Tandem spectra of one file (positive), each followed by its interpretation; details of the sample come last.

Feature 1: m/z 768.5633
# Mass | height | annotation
768.5626 | 100 | C41H79NNaO10+ (precursor)
625.5184 | 16 | 
626.5231 | 8 | 
339.2862 | 7 | C19H40NaO3+
184.0722 | 3 | 
627.5269 | 3 | 
Probably HexCer 35:1;O4, C41H79NO10, as [M+Na]+. Another ion of the same compound would help confirm this. RT 562 s.

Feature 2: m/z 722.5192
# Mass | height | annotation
722.5192 | 100 | C39H73NNaO9+ (precursor)
361.2752 | 50 | 
364.2607 | 16 | 
362.2813 | 13 | 
578.5196 | 10 | 
266.2871 | 9 | 
184.0734 | 6 | 
279.2647 | 5 | C17H36NaO+
137.0966 | 3 | C9H13O+
542.4897 | 3 | C34H65NNaO2+ (loss of C5H8O7)
Probably HexCer 33:2;O3, C39H73NO9, as [M+Na]+. Another ion of the same compound would help confirm this. RT 578 s.

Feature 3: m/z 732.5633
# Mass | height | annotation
595.4724 | 100 | 
552.4995 | 97 | C34H66NO4+ (loss of C6H12O6)
570.5096 | 40 | C34H68NO5+ (loss of C6H10O5)
280.2635 | 40 | C18H34NO+
553.5024 | 40 | 
596.4759 | 29 | 
262.2535 | 26 | C18H32N+
298.2744 | 23 | C18H36NO2+
534.4883 | 20 | C34H64NO3+ (loss of C6H14O7)
571.5123 | 17 | 
Composition C40H78NO10+; not identified further. RT 580 s.

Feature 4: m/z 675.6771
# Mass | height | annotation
338.3405 | 100 | C22H44NO+
321.3146 | 27 | C22H41O+
339.3467 | 25 | 
303.3033 | 12 | C22H39+
337.1040 | 10 | 
111.1159 | 7 | C8H15+
135.1156 | 7 | 
170.1551 | 7 | 
212.2012 | 6 | C13H26NO+
282.2784 | 6 | C18H36NO+
Tentatively the lipid FA 22:1 amide (C22H43NO, [2M+H]+). Another ion of the same compound would help confirm this. RT 586 s.

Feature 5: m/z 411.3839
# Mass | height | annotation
109.1008 | 100 | C8H13+
184.0726 | 16 | 
110.1045 | 12 | 
81.0704 | 10 | C6H9+
264.2721 | 8 | 
109.0623 | 7 | 
67.0548 | 7 | C5H7+
265.2752 | 5 | 
185.0771 | 4 | 
Likely formula C26H50O3 ([M+H]+, ion C26H51O3+). This scan alone may not settle the call. RT 587 s.

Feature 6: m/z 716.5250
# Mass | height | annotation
276.2688 | 100 | C19H34N+
262.2532 | 46 | C18H32N+
516.4777 | 45 | C34H62NO2+
534.4886 | 36 | C34H64NO3+ (loss of C5H11O5P)
277.2720 | 21 | 
575.5045 | 19 | C37H67O4+ (loss of C2H8NO4P)
354.3001 | 19 | C21H40NO3+
696.5407 | 18 | 
259.2428 | 18 | C19H31+
517.4808 | 18 | 
Ion formula probably C39H75NO8P+. This scan alone may not settle the call. RT 593 s.

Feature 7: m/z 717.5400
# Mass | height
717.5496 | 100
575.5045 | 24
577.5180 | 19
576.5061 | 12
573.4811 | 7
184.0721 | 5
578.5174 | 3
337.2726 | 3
Candidate ion formulas, none certain: C42H73N2O7+ (score 0.12, explains 100%). RT 603 s.

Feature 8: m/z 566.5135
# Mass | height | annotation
276.2683 | 100 | C19H34N+
277.2712 | 19 | 
272.2587 | 14 | C16H34NO2+
294.2779 | 11 | C19H36NO+
282.2786 | 9 | C18H36NO+
259.2426 | 8 | C19H31+
310.3088 | 6 | C20H40NO+
530.4911 | 6 | C35H64NO2+ (loss of 2 H2O)
368.3128 | 5 | 
338.3013 | 4 | 
Probably Cer 35:2;O3, C35H67NO4, as [M+H]+. RT 652 s.

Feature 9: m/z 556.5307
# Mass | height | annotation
538.5206 | 100 | C34H68NO3+ (loss of H2O)
284.2950 | 80 | C18H38NO+
266.2848 | 57 | C18H36N+
539.5246 | 35 | 
272.2579 | 18 | C16H34NO2+
285.2980 | 14 | 
520.5107 | 14 | C34H66NO2+ (loss of 2 H2O)
254.2865 | 12 | 
267.2855 | 11 | 
540.5257 | 10 | 
Probably Cer 34:0;O3, C34H69NO4, as [M+H]+. RT 677 s.

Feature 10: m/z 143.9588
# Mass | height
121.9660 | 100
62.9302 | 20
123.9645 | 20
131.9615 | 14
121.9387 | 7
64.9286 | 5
Reads as inorganic or metal-containing ion. RT 782 s.

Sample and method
Source given for the study: food metagenome
Mass spectrometer: maXis
Preparation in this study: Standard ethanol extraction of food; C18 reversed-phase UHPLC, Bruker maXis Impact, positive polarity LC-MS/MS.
Extract: ethanol
Material: Mushrooms_cooked_from_fresh_NS_as_to_fat_added_in_cooking
Method: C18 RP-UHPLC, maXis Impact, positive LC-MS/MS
Data set: GFOP - Food - Plate13 complex
